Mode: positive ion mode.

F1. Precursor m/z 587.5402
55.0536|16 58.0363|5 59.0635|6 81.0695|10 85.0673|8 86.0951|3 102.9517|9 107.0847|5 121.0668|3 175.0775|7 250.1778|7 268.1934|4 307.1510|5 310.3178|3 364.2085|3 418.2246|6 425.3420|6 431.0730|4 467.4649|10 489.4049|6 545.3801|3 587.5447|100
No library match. No formula scored well. By mass alone: 86.0951 C5H12N+, 55.0536 C4H7+. Retention time: 3.5 min.

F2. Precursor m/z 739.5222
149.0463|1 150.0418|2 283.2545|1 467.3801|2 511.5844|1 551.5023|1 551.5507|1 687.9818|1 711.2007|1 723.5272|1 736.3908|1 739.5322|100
Tentative composition C44H71N2O7+. This ion alone may not settle the call. Retention time: 3.5 min.

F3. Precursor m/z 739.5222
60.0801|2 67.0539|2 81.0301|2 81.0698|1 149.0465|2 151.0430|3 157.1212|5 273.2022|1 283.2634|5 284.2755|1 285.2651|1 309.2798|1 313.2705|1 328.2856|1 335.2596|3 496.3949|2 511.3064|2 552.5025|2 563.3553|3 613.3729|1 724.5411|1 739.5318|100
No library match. No formula scored well. By mass alone: 81.0698 C6H9+, 60.0801 C3H10N+. Retention time: 3.5 min.

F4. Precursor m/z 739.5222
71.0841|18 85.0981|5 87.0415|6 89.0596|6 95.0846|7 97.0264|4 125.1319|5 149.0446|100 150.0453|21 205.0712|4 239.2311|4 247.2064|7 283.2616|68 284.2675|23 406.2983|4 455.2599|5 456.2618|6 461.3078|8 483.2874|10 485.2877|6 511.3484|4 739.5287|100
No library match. No formula scored well. By mass alone: 89.0596 C4H9O2+, 71.0841 C5H11+. Retention time: 3.5 min.

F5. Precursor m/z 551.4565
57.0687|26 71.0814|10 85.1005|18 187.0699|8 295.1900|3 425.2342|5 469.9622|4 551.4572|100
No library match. No formula scored well. By mass alone: 85.1005 C6H13+, 57.0687 C4H9+. Retention time: 3.7 min.

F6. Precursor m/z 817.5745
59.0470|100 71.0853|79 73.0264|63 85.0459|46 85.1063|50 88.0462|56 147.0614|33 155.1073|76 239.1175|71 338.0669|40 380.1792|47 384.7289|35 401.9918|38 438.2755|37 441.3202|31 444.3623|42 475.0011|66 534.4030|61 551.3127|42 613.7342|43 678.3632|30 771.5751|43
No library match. No formula scored well. Neutral losses: CH2O2 to 771.5751. By mass alone: 71.0853 C5H11+. Retention time: 3.7 min.

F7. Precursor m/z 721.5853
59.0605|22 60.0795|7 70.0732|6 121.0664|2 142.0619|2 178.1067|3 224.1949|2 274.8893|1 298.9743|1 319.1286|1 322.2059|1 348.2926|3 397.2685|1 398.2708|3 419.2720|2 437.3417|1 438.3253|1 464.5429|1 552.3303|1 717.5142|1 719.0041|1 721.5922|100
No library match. No formula scored well. By mass alone: 60.0795 C3H10N+, 59.0605 C2H7N2+. Retention time: 3.7 min.

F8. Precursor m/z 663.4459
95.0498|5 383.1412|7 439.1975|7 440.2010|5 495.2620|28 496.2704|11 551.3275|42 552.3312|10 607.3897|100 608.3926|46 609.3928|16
Likely Tris(2,4-di-tert-butylphenyl)phosphate, CC(C)(C)c1ccc(OP(=O)(Oc2ccc(C(C)(C)C)cc2C(C)(C)C)Oc2ccc(C(C)(C)C)cc2C(C)(C)C)c(C(C)(C)C)c1 (C42H63O4P, [M+H]+). Likely class: Organic phosphoric acids and derivatives. Confidence 0.88. Retention time: 3.7 min.
Assigned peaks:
95.0498 C6H7O+
383.1412 C22H24O4P+
439.1975 C26H32O4P+
495.2620 C30H40O4P+ (C12H24 lost)
551.3275 C34H48O4P+ (C8H16 lost)
607.3897 C38H56O4P+ (C4H8 lost)
Ranked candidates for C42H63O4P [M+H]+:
Tris(2,4-di-tert-butylphenyl)phosphate, CC(C)(C)c1ccc(OP(=O)(Oc2ccc(C(C)(C)C)cc2C(C)(C)C)Oc2ccc(C(C)(C)C)cc2C(C)(C)C)c(C(C)(C)C)c1 0.88
not listed 0.12

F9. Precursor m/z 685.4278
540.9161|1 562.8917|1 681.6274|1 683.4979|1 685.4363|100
Composition C42H63NaO4P+; not identified further. This ion alone may not settle the call. Retention time: 3.8 min.

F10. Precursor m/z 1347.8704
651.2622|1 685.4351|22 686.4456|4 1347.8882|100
Composition C84H126NaO8P2+; not identified further. This ion alone may not settle the call. Retention time: 3.8 min.

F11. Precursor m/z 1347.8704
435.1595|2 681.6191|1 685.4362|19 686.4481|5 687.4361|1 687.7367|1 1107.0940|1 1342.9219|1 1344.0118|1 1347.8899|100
Composition C84H126NaO8P2+; not identified further. This ion alone may not settle the call. Retention time: 3.8 min.

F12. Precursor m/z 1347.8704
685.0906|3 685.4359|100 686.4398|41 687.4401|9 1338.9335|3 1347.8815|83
Composition C84H126NaO8P2+; not identified further. This ion alone may not settle the call. Much of the strong signal is not assigned to this ion. Retention time: 3.8 min.

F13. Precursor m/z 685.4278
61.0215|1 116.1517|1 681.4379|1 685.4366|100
Tentative composition C42H63NaO4P+. This ion alone may not settle the call. Retention time: 3.8 min.

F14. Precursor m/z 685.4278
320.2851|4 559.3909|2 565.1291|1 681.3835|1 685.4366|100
Likely Tris(2,4-di-tert-butylphenyl)phosphate, CC(C)(C)c1ccc(OP(=O)(Oc2ccc(C(C)(C)C)cc2C(C)(C)C)Oc2ccc(C(C)(C)C)cc2C(C)(C)C)c(C(C)(C)C)c1 (C42H63O4P, [M+Na]+). Likely class: Organic phosphoric acids and derivatives. This ion alone may not settle the call. Confidence 0.82. Retention time: 3.8 min.

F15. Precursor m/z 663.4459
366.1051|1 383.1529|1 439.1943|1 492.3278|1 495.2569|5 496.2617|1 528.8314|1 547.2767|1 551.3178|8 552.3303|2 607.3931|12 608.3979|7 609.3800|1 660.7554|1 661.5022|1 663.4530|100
C42H64O4P+; most likely C42H63O4P as [M+H]+. No structure assigned. This scan alone may not settle the call. Confidence 0.77. Retention time: 3.8 min.
Assigned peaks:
607.3931 C38H56O4P+ (C4H8 lost)
663.4530 C42H64O4P+ (precursor)
Ranked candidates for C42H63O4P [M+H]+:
Tris(2,4-di-tert-butylphenyl)phosphate, CC(C)(C)c1ccc(OP(=O)(Oc2ccc(C(C)(C)C)cc2C(C)(C)C)Oc2ccc(C(C)(C)C)cc2C(C)(C)C)c(C(C)(C)C)c1 0.15
tris(2,6-ditert-butylphenyl) phosphate, CC(C)(C)c1cccc(C(C)(C)C)c1OP(=O)(Oc1c(C(C)(C)C)cccc1C(C)(C)C)Oc1c(C(C)(C)C)cccc1C(C)(C)C 0.13
tris(2,5-ditert-butylphenyl) phosphate, CC(C)(C)c1ccc(C(C)(C)C)c(OP(=O)(Oc2cc(C(C)(C)C)ccc2C(C)(C)C)Oc2cc(C(C)(C)C)ccc2C(C)(C)C)c1 0.03
not listed 0.69

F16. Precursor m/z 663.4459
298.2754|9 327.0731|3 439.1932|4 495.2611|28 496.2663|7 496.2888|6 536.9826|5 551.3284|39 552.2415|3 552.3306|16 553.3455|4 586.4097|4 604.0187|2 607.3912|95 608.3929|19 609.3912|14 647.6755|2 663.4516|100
Likely Tris(2,4-di-tert-butylphenyl)phosphate, CC(C)(C)c1ccc(OP(=O)(Oc2ccc(C(C)(C)C)cc2C(C)(C)C)Oc2ccc(C(C)(C)C)cc2C(C)(C)C)c(C(C)(C)C)c1 (C42H63O4P, [M+H]+). Likely class: Organic phosphoric acids and derivatives. Confidence 0.87. Retention time: 3.8 min.
Assigned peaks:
495.2611 C30H40O4P+ (C12H24 lost)
551.3284 C34H48O4P+ (C8H16 lost)
607.3912 C38H56O4P+ (C4H8 lost)
663.4516 C42H64O4P+ (precursor)
Ranked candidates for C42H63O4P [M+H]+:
Tris(2,4-di-tert-butylphenyl)phosphate, CC(C)(C)c1ccc(OP(=O)(Oc2ccc(C(C)(C)C)cc2C(C)(C)C)Oc2ccc(C(C)(C)C)cc2C(C)(C)C)c(C(C)(C)C)c1 0.87
not listed 0.13

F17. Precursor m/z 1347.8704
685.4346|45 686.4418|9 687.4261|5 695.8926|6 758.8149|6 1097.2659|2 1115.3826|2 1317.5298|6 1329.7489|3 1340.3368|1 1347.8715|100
Composition C84H126NaO8P2+; not identified further. This ion alone may not settle the call. Retention time: 3.8 min.

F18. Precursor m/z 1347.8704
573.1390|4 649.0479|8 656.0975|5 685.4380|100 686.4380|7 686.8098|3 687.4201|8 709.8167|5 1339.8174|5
Composition C84H126NaO8P2+; not identified further. This ion alone may not settle the call. Much of the strong signal is not assigned to this ion. Retention time: 3.8 min.

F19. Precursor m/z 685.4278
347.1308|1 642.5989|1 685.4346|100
Composition C42H63NaO4P+; not identified further. This ion alone may not settle the call. Retention time: 3.9 min.

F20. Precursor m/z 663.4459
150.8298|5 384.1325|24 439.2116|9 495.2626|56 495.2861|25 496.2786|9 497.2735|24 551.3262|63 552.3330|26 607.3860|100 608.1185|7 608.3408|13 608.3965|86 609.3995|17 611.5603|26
Likely Tris(2,4-di-tert-butylphenyl)phosphate, CC(C)(C)c1ccc(OP(=O)(Oc2ccc(C(C)(C)C)cc2C(C)(C)C)Oc2ccc(C(C)(C)C)cc2C(C)(C)C)c(C(C)(C)C)c1 (C42H63O4P, [M+H]+). Likely class: Organic phosphoric acids and derivatives. Confidence 0.85. Retention time: 3.9 min.
Assigned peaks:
495.2626 C30H40O4P+ (C12H24 lost)
551.3262 C34H48O4P+ (C8H16 lost)
607.3860 C38H56O4P+ (C4H8 lost)
Ranked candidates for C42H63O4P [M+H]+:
Tris(2,4-di-tert-butylphenyl)phosphate, CC(C)(C)c1ccc(OP(=O)(Oc2ccc(C(C)(C)C)cc2C(C)(C)C)Oc2ccc(C(C)(C)C)cc2C(C)(C)C)c(C(C)(C)C)c1 0.85
not listed 0.15

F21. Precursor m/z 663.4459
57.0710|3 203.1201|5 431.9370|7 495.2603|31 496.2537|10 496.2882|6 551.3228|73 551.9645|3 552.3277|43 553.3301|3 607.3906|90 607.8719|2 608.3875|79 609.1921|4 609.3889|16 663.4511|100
C42H64O4P+; most likely C42H63O4P as [M+H]+. No structure assigned. This scan alone may not settle the call. Confidence 0.77. Retention time: 3.9 min.
Assigned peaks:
495.2603 C30H40O4P+ (C12H24 lost)
551.3228 C34H48O4P+ (C8H16 lost)
607.3906 C38H56O4P+ (C4H8 lost)
663.4511 C42H64O4P+ (precursor)
Ranked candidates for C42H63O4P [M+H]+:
Tris(2,4-di-tert-butylphenyl)phosphate, CC(C)(C)c1ccc(OP(=O)(Oc2ccc(C(C)(C)C)cc2C(C)(C)C)Oc2ccc(C(C)(C)C)cc2C(C)(C)C)c(C(C)(C)C)c1 0.23
tris(2,6-ditert-butylphenyl) phosphate, CC(C)(C)c1cccc(C(C)(C)C)c1OP(=O)(Oc1c(C(C)(C)C)cccc1C(C)(C)C)Oc1c(C(C)(C)C)cccc1C(C)(C)C 0.08
tris(2,3-ditert-butylphenyl) phosphate, CC(C)(C)c1cccc(OP(=O)(Oc2cccc(C(C)(C)C)c2C(C)(C)C)Oc2cccc(C(C)(C)C)c2C(C)(C)C)c1C(C)(C)C 0.05
CC(C)(C)c1cc(OP(=O)(Oc2ccc(C(C)(C)C)cc2C(C)(C)C)Oc2ccc(C(C)(C)C)cc2C(C)(C)C)cc(C(C)(C)C)c1 0.03
tris(2,5-ditert-butylphenyl) phosphate, CC(C)(C)c1ccc(C(C)(C)C)c(OP(=O)(Oc2cc(C(C)(C)C)ccc2C(C)(C)C)Oc2cc(C(C)(C)C)ccc2C(C)(C)C)c1 0.03
not listed 0.58

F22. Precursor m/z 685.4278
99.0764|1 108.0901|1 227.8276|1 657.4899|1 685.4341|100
Tentative composition C42H63NaO4P+. This ion alone may not settle the call. Retention time: 3.9 min.

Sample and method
Species: Antarctic bacteria
Mass spectrometer: Agilent QTOF
Study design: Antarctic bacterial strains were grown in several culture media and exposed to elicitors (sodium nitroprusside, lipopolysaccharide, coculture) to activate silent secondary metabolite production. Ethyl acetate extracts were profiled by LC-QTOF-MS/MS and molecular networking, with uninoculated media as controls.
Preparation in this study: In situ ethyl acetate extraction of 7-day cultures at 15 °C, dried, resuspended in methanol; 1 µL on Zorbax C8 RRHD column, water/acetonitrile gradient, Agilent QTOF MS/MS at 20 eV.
Treatment: sodium nitroprusside (SNP)
Medium: R2YE
Data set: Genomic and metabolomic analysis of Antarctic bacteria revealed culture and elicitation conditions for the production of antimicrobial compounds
